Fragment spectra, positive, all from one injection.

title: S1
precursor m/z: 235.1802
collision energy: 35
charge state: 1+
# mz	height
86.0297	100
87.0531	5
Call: Ion formula probably C14H23N2O+. Some main peaks are unassigned, so the spectrum may be mixed. Retention time: 1545 s.

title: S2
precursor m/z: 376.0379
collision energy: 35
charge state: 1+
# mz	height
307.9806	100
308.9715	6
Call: Composition C15H17Cl3N3O2+; not identified further. This scan alone may not settle the call. Retention time: 1553 s.

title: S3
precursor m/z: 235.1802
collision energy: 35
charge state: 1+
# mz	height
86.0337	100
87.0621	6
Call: Ion formula probably C14H23N2O+. Some main peaks are unassigned, so the spectrum may be mixed. Retention time: 1542 s.

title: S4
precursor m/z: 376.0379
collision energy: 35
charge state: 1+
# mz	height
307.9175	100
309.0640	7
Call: Composition C15H17Cl3N3O2+; not identified further. This scan alone may not settle the call. Some main peaks are unassigned, so the spectrum may be mixed. Retention time: 1542 s.

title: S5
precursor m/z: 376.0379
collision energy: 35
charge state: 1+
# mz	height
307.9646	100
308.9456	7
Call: Tentatively Prochloraz, CCCN(CCOc1c(Cl)cc(Cl)cc1Cl)C(=O)n1ccnc1 (C15H16Cl3N3O2, [M+H]+). Class: Phenol ethers. This scan alone may not settle the call. Confidence 0.69. Retention time: 1566 s.
Ranked candidates for C15H16Cl3N3O2 [M+H]+: Prochloraz, CCCN(CCOc1c(Cl)cc(Cl)cc1Cl)C(=O)n1ccnc1 69% | none of these 31%

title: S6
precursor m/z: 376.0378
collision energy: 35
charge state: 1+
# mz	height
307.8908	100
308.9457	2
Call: Composition C15H17Cl3N3O2+; not identified further. This scan alone may not settle the call. Some main peaks are unassigned, so the spectrum may be mixed. Retention time: 1551 s.

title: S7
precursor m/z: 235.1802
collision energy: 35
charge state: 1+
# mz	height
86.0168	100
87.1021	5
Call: Ion formula probably C14H23N2O+. Some main peaks are unassigned, so the spectrum may be mixed. Retention time: 1552 s.

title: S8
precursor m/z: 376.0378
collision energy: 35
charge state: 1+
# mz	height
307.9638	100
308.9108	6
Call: Ion formula probably C15H17Cl3N3O2+. Some main peaks are unassigned, so the spectrum may be mixed. Retention time: 1544 s.

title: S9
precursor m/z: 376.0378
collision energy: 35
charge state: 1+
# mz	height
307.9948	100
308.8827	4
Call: Composition C15H17Cl3N3O2+; not identified further. This scan alone may not settle the call. Some main peaks are unassigned, so the spectrum may be mixed. Retention time: 1559 s.

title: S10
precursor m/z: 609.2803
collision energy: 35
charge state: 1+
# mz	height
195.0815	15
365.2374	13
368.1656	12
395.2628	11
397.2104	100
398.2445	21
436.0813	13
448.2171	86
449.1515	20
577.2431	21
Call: Ion formula probably C33H41N2O9+. Confidence 0.65. Retention time: 1553 s.
Ranked candidates for C33H40N2O9 [M+H]+: Reserpine, COC(=O)C1C2CC3c4[nH]c5cc(OC)ccc5c4CCN3CC2CC(OC(=O)c2cc(OC)c(OC)c(OC)c2)C1OC 30% | Methoserpidine, COC(=O)C1C2CC3c4[nH]c5ccc(OC)cc5c4CCN3CC2CC(OC(=O)c2cc(OC)c(OC)c(OC)c2)C1OC 18% | none of these 52%
Annotated peaks: m/z 195.0815 C14H11O+ | m/z 368.1656 C25H22NO2+ | m/z 397.2104 C23H29N2O4+ | m/z 449.1515 C21H25N2O9+

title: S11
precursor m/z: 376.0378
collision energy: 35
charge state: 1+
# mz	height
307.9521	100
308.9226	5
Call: Composition C15H17Cl3N3O2+; not identified further. This scan alone may not settle the call. Some main peaks are unassigned, so the spectrum may be mixed. Retention time: 1564 s.

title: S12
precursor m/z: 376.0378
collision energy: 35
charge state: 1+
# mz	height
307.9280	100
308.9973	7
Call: Composition C15H17Cl3N3O2+; not identified further. This scan alone may not settle the call. Some main peaks are unassigned, so the spectrum may be mixed. Retention time: 1568 s.

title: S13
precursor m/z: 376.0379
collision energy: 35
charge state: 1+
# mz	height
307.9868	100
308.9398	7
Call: [M+H]+ of C15H16Cl3N3O2, probably Prochloraz, CCCN(CCOc1c(Cl)cc(Cl)cc1Cl)C(=O)n1ccnc1. This scan alone may not settle the call. Confidence 0.82. Retention time: 1546 s.
Ranked candidates for C15H16Cl3N3O2 [M+H]+: Prochloraz, CCCN(CCOc1c(Cl)cc(Cl)cc1Cl)C(=O)n1ccnc1 82% | none of these 18%

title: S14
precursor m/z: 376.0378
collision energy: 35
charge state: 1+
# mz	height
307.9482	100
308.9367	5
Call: Ion formula probably C15H17Cl3N3O2+. This scan alone may not settle the call. Some main peaks are unassigned, so the spectrum may be mixed. Retention time: 1554 s.

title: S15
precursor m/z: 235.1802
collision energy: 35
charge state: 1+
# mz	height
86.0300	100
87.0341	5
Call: Ion formula probably C14H23N2O+. Some main peaks are unassigned, so the spectrum may be mixed. Retention time: 1561 s.

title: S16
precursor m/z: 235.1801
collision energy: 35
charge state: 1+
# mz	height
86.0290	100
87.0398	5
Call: Ion formula probably C14H23N2O+. Some main peaks are unassigned, so the spectrum may be mixed. Retention time: 1568 s.

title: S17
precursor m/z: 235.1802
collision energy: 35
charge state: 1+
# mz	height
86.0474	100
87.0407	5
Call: Ion formula probably C14H23N2O+. Confidence 0.65. Retention time: 1544 s.

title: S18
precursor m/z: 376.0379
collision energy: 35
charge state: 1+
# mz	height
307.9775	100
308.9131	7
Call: Composition C15H17Cl3N3O2+; not identified further. This scan alone may not settle the call. Retention time: 1556 s.

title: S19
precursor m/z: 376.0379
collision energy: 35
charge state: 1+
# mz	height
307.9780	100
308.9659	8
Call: Composition C15H17Cl3N3O2+; not identified further. This scan alone may not settle the call. Retention time: 1569 s.

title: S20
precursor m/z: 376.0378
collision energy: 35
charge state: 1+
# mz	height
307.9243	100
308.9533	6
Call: Composition C15H17Cl3N3O2+; not identified further. This scan alone may not settle the call. Some main peaks are unassigned, so the spectrum may be mixed. Retention time: 1549 s.

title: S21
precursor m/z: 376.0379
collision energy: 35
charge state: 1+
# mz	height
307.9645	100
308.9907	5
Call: [M+H]+ of C15H16Cl3N3O2, probably Prochloraz, CCCN(CCOc1c(Cl)cc(Cl)cc1Cl)C(=O)n1ccnc1. This scan alone may not settle the call. Confidence 0.82. Retention time: 1547 s.
Ranked candidates for C15H16Cl3N3O2 [M+H]+: Prochloraz, CCCN(CCOc1c(Cl)cc(Cl)cc1Cl)C(=O)n1ccnc1 82% | none of these 18%

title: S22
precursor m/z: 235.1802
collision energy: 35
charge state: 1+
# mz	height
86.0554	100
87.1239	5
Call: Ion formula probably C14H23N2O+. Some main peaks are unassigned, so the spectrum may be mixed. Retention time: 1547 s.

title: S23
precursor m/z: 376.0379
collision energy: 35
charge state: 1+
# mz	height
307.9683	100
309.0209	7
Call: [M+H]+ of C15H16Cl3N3O2, probably Prochloraz, CCCN(CCOc1c(Cl)cc(Cl)cc1Cl)C(=O)n1ccnc1. This scan alone may not settle the call. Confidence 0.82. Retention time: 1558 s.
Ranked candidates for C15H16Cl3N3O2 [M+H]+: Prochloraz, CCCN(CCOc1c(Cl)cc(Cl)cc1Cl)C(=O)n1ccnc1 82% | none of these 18%
Annotated peaks: m/z 309.0209 C13H16Cl3O2+

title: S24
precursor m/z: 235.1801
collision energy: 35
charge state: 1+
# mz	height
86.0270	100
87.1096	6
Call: Ion formula probably C14H23N2O+. Some main peaks are unassigned, so the spectrum may be mixed. Retention time: 1571 s.

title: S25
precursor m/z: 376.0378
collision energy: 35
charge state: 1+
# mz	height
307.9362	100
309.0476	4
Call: Ion formula probably C15H17Cl3N3O2+. This scan alone may not settle the call. Some main peaks are unassigned, so the spectrum may be mixed. Retention time: 1571 s.

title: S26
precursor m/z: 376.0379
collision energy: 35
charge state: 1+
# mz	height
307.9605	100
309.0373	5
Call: Composition C15H17Cl3N3O2+; not identified further. This scan alone may not settle the call. Some main peaks are unassigned, so the spectrum may be mixed. Retention time: 1563 s.

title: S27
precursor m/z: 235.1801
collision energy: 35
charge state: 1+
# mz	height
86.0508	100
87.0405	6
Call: Ion formula probably C14H23N2O+. Some main peaks are unassigned, so the spectrum may be mixed. Retention time: 1551 s.

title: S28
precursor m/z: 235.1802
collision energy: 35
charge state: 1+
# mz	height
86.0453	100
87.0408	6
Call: Ion formula probably C14H23N2O+. Some main peaks are unassigned, so the spectrum may be mixed. Retention time: 1569 s.

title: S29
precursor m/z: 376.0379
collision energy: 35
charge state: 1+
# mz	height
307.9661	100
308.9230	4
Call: Tentatively Prochloraz, CCCN(CCOc1c(Cl)cc(Cl)cc1Cl)C(=O)n1ccnc1 (C15H16Cl3N3O2, [M+H]+). Class: Phenol ethers. This scan alone may not settle the call. Confidence 0.69. Retention time: 1561 s.
Ranked candidates for C15H16Cl3N3O2 [M+H]+: Prochloraz, CCCN(CCOc1c(Cl)cc(Cl)cc1Cl)C(=O)n1ccnc1 69% | none of these 31%

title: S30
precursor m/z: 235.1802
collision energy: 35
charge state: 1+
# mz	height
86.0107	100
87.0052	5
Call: Ion formula probably C14H23N2O+. Some main peaks are unassigned, so the spectrum may be mixed. Retention time: 1566 s.

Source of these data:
Species named by the depositors: Cucurbita maxima
MS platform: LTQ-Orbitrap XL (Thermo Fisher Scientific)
Sample: tissue: fruit; isolate: KDRI2022_SE67_CM0001; organism: Cucurbita maxima; treatment: boiled
Dataset: LC-MS analysis of boiled squash
Accession: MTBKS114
